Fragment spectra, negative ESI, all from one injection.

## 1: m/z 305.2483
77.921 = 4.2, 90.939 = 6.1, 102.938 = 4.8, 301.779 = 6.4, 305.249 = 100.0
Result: Ion formula probably C20H33O2-. Possibly formed in the source. Eluted at 290 s. Collision energy 40.

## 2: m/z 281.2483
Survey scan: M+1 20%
69.029 = 0.6, 101.061 = 0.6 = C5H9O2- (loss of C13H24), 281.248 = 100.0 = precursor
Result: Ion formula probably C18H33O2-. A better scan would help confirm this. (p = 0.88). Eluted at 288 s. Collision energy 40.

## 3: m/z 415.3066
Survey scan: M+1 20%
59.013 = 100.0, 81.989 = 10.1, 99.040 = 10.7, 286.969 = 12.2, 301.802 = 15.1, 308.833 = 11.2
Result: Ion formula probably C23H43O6-. A better scan would help confirm this. Eluted at 292 s. Collision energy 40.

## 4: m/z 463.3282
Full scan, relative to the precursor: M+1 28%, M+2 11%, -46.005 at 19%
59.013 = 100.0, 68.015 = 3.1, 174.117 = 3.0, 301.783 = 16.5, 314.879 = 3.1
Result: Ion formula probably C24H47O8-. Eluted at 294 s. Collision energy 40.

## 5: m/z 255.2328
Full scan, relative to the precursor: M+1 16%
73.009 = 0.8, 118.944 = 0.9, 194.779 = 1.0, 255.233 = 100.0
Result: Ion formula probably C16H31O2-. A better scan would help confirm this. Eluted at 294 s. Collision energy 40.

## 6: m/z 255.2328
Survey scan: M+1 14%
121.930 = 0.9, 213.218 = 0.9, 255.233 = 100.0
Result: Ion formula probably C16H31O2-. A better scan would help confirm this. Eluted at 290 s. Collision energy 40.

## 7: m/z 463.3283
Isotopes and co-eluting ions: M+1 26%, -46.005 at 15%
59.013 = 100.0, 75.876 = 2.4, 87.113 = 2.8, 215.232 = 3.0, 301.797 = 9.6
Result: Ion formula probably C24H47O8-. Eluted at 289 s. Collision energy 40.

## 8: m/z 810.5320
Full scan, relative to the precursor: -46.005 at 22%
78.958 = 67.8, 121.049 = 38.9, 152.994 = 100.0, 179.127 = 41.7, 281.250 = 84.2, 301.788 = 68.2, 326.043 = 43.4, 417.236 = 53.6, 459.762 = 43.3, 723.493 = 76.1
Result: Ion formula probably C44H77NO10P-. Eluted at 288 s. Collision energy 40.

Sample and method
Sample origin: Homo sapiens; Rickettsia parkeri
Mass spectrometer: Thermo Q Exactive HF hybrid Orbitrap
Preparation in this study: Cells washed in PBS, scraped, extracted in ice-cold methanol with internal lipid standards; HILIC metabolomics and lipidomics on Q Exactive HF, positive and negative mode separately, full MS-ddMS2.
Treatment: Rickettsia parkeri infection
Time: 4 days
Material: A549 cells
Strain: A549
Title: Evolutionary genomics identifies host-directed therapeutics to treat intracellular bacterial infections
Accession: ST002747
